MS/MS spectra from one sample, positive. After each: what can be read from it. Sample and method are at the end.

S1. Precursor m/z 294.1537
Intense (over 30%):
157.0491 [C7H9O4+]
Moderate (5 to 30%):
115.0388 [C5H7O3+]	129.0180 [C5H5O4+]	133.0494 [C5H9O4+]
Faint (up to 5%):
81.0702	95.0857	101.0600	105.0185	111.0076	113.9366	139.0023	139.0748	158.0536	161.0956	171.1373	185.0447	198.7634	203.0918
Interpretation: Likely Triethyl citrate, CCOC(=O)CC(O)(CC(=O)OCC)C(=O)OCC (C12H20O7, [M+NH4]+). (p = 0.87). Retention 6.2 min.
Ranked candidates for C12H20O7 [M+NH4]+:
  87% Triethyl citrate, CCOC(=O)CC(O)(CC(=O)OCC)C(=O)OCC
  13% something else

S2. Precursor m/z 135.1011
Intense (over 30%):
73.0652 [C4H9O+ (piece *CCOCC)]
Moderate (5 to 30%):
89.0600 [C4H9O2+]	95.0493	107.0487
Faint (up to 5%):
59.0499	70.9421	74.0685	91.0544	107.0858	117.0907
Interpretation: Likely 2-(2-Ethoxyethoxy)ethanol, CCOCCOCCO (C6H14O3, [M+H]+). (p = 0.80). Retention 6.2 min.
Ranked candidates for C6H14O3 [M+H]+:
  80% 2-(2-Ethoxyethoxy)ethanol, CCOCCOCCO
  20% something else

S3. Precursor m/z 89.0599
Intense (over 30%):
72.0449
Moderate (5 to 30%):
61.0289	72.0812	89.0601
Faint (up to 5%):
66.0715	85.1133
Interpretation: Ion formula probably C4H9O2+. A better scan would help confirm this. Some main peaks are unassigned, so the spectrum may be mixed. Retention 6.2 min.

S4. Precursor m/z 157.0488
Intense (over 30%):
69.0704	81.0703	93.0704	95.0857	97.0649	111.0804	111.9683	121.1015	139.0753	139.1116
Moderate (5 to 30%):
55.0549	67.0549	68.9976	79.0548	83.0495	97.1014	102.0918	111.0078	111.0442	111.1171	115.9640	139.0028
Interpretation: Ion formula probably C7H9O4+. Possibly formed in the source. Some main peaks are unassigned, so the spectrum may be mixed. Retention 6.2 min.

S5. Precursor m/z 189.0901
Intense (over 30%):
143.0851 [C11H11+]	145.0643 [C10H9O+]	147.0433 [C9H7O2+]	149.0229	189.0908 [C12H13O2+ (precursor)]
Moderate (5 to 30%):
83.0859	95.0857	107.0865	111.0805	125.0960	128.0621	129.0912	147.0804 [C10H11O+]	153.0910	153.1272	161.0962 [C11H13O+]	171.0802 [C12H11O+]
Faint (up to 5%):
69.0704 [C5H9+]	90.0239	93.0698 [C7H9+]	107.0492 [C7H7O+]	171.1003
Interpretation: Ion formula C12H13O2+; adduct and structure open. (p = 0.99). Retention 6.2 min.

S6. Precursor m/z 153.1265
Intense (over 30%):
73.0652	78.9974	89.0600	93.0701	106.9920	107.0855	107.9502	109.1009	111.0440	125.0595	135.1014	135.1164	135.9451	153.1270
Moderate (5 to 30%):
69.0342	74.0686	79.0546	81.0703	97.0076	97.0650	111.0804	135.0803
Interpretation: Ion C10H17O+, likely [M+H]+ of C10H16O; structure open. Retention 6.2 min.

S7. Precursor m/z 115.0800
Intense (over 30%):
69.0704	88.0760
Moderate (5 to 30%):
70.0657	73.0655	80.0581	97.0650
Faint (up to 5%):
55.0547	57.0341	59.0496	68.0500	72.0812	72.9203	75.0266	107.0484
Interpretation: Formula: undetermined. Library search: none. Retention 6.2 min.

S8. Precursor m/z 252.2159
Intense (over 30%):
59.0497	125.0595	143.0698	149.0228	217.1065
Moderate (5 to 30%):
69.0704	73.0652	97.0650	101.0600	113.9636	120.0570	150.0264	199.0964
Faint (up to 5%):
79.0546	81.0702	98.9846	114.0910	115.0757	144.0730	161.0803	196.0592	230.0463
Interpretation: Ion formula probably C12H30NO4+. This spectrum alone may not be enough to confirm it. Some main peaks are unassigned, so the spectrum may be mixed. Retention 6.3 min.

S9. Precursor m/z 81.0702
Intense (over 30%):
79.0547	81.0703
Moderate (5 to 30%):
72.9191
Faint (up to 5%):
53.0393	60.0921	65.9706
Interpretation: Small ions: 79.0547 C6H7+, 53.0393 C4H5+. Candidate ion formulas, none certain: C6H9+ 0.44. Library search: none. Retention 6.3 min.

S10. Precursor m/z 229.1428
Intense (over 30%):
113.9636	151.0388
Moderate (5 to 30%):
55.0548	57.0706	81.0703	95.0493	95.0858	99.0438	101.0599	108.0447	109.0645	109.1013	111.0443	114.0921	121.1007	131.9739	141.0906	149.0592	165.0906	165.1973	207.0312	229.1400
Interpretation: Ion formula probably C12H21O4+. This spectrum alone may not be enough to confirm it. Some main peaks are unassigned, so the spectrum may be mixed. Retention 6.3 min.

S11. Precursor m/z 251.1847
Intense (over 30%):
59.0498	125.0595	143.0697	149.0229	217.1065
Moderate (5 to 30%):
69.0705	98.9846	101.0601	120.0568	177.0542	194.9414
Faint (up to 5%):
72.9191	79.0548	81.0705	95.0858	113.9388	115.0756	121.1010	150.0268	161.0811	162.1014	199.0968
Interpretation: Ion formula probably C12H27O5+. This spectrum alone may not be enough to confirm it. Some main peaks are unassigned, so the spectrum may be mixed. Retention 6.3 min.

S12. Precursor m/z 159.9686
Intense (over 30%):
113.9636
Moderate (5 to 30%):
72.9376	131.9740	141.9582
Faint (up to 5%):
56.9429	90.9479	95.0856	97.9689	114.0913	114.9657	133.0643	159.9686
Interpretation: Likely inorganic or metal-containing ion. (p = 0.80). Retention 6.3 min.

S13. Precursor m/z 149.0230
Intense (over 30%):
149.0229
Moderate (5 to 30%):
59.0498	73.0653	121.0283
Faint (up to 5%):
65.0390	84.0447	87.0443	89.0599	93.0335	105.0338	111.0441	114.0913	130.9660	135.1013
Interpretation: Ion formula C8H5O3+; adduct and structure open. Retention 6.3 min.

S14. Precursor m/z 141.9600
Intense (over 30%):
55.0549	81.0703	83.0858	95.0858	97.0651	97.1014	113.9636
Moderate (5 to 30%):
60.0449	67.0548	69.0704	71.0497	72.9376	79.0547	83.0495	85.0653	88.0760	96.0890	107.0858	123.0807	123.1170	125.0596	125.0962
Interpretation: Formula: undetermined. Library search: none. Retention 6.4 min.

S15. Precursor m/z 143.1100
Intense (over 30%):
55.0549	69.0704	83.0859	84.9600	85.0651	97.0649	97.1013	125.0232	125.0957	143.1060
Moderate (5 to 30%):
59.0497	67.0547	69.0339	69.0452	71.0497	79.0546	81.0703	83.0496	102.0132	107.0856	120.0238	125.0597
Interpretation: Formula: undetermined. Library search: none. Retention 6.4 min.

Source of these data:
The study covers: Bacteria, Fungi
MS platform: Q Exactive Plus
Preparation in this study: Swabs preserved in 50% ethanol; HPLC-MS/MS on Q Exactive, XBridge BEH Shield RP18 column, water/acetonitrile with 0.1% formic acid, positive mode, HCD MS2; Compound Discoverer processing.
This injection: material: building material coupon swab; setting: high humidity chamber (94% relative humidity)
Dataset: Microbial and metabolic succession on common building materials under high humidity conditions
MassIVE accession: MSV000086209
